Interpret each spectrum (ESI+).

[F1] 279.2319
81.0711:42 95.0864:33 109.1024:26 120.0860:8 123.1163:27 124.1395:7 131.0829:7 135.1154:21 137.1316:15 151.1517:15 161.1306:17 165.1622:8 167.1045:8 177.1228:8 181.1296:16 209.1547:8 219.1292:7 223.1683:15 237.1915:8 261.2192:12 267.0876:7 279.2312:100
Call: Ion formula C18H31O2+; adduct and structure open. Retention 343 s.

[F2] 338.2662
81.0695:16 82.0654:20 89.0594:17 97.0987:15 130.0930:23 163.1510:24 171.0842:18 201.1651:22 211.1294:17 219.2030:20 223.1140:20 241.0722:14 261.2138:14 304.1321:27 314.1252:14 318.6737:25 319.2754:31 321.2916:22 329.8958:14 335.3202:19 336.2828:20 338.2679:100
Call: Ion formula C18H37NNaO3+; adduct and structure open. Another ion of the same compound would help confirm this. Some main peaks are unassigned, so the spectrum may be mixed. Retention 345 s.

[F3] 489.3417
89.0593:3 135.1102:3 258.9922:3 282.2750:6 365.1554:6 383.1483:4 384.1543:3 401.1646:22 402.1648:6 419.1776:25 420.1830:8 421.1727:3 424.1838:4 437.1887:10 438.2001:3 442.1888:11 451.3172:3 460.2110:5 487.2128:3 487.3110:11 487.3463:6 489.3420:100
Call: By mass alone: 89.0593 C4H9O2+. Retention 344 s.

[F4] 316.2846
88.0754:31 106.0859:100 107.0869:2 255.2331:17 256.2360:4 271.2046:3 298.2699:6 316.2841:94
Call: [M+H]+ of C18H37NO3; a weak lead is N,N-bis(2-hydroxyethyl)tetradecanamide, CCCCCCCCCCCCCC(=O)N(CCO)CCO or something close to it. This scan alone may not settle the call. Estimated probability 0.62. Retention 346 s.
Structure candidates for C18H37NO3 [M+H]+, most likely first: 0.62 N,N-bis(2-hydroxyethyl)tetradecanamide, CCCCCCCCCCCCCC(=O)N(CCO)CCO; 0.38 not listed
Peaks: 316.2841: C18H38NO3+ (precursor); 106.0859: C4H12NO2+; 88.0754: C4H10NO+

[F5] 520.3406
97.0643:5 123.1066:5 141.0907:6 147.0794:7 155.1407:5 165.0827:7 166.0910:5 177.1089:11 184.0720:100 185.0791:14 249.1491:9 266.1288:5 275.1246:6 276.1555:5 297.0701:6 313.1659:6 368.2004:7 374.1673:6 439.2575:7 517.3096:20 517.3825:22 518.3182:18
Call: Ion formula probably C26H51NO7P+. Likely class: Glycerophospholipids. Estimated probability 0.89. Retention 341 s.
Peaks: 275.1246: C9H24O7P+; 249.1491: C15H21O3+; 184.0720: C9H12O4+•; 147.0794: C10H11O+; 141.0907: C8H13O2+; 97.0643: C6H9O+

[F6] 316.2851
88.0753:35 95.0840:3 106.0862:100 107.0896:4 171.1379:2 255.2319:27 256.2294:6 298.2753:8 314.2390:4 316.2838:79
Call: Likely formula C18H37NO3 ([M+H]+, ion C18H38NO3+). This scan alone may not settle the call. Estimated probability 0.87. Retention 345 s.
Structure candidates for C18H37NO3 [M+H]+, most likely first: 0.39 N,N-bis(2-hydroxyethyl)tetradecanamide, CCCCCCCCCCCCCC(=O)N(CCO)CCO; 0.61 not listed
Peaks: 316.2838: C18H38NO3+ (precursor); 255.2319: C16H31O2+; 106.0862: C4H12NO2+; 88.0753: C4H10NO+

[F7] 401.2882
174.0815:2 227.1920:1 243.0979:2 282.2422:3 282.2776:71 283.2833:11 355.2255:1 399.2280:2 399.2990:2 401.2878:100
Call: Ion formula C20H42NaO6+; adduct and structure open. Another ion of the same compound would help confirm this. Retention 343 s.

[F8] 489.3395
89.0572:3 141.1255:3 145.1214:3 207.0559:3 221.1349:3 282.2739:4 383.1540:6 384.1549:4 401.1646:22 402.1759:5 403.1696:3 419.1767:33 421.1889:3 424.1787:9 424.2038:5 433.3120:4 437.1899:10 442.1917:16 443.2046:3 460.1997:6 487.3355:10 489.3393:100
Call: Ion formula C24H50NaO8+; adduct and structure open. Another ion of the same compound would help confirm this. Retention 343 s.

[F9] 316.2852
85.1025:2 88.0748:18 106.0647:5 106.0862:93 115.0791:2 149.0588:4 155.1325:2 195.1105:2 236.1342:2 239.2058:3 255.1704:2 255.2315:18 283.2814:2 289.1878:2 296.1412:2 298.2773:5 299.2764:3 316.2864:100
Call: Ranked ion formulas (unconfirmed): C18H38NO3+ (49% of fragment height). The first would be C18H37NO3 as [M+H]+. If C18H38NO3+: assigned ions: 255.2315 C16H31O2+, 106.0862 C4H12NO2+, 106.0647 C7H8N+, 88.0748 C4H10NO+. Retention 347 s.

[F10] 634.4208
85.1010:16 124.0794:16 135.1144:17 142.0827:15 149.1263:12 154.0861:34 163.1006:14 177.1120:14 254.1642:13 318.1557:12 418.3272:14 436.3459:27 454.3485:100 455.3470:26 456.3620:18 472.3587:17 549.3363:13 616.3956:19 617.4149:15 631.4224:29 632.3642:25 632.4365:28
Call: By mass alone: 154.0861 C8H12NO2+, 85.1010 C6H13+. Retention 349 s.

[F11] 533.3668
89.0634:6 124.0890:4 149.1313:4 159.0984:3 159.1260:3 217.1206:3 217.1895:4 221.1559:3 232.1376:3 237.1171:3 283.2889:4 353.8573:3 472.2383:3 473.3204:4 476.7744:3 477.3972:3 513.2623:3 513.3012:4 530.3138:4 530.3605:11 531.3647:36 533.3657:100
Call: Ion formula probably C26H54NaO9+. Another ion of the same compound would help confirm this. Retention 346 s.

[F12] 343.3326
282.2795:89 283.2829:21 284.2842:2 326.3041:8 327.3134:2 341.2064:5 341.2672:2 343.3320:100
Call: Ion formula C20H43N2O2+; adduct and structure open. This scan alone may not settle the call. Estimated probability 0.93. Retention 341 s.
Peaks: 343.3320: C20H43N2O2+ (precursor); 326.3041: C20H40NO2+; 282.2795: C18H36NO+

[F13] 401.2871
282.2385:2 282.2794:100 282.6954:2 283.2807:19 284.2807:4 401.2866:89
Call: Ion formula probably C20H42NaO6+. Another ion of the same compound would help confirm this. Retention 344 s.

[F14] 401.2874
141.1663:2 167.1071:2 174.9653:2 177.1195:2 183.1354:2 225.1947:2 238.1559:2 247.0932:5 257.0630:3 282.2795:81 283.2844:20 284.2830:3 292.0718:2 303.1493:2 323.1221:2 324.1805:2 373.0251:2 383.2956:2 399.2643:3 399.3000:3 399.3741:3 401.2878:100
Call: Ion formula probably C20H42NaO6+. Another ion of the same compound would help confirm this. Retention 342 s.

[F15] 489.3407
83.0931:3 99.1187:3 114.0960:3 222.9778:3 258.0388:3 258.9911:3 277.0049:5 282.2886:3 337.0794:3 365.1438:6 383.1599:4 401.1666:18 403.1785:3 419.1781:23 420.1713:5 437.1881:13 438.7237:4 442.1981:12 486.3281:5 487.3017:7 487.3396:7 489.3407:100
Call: Ion formula probably C24H50NaO8+. Another ion of the same compound would help confirm this. Retention 342 s.
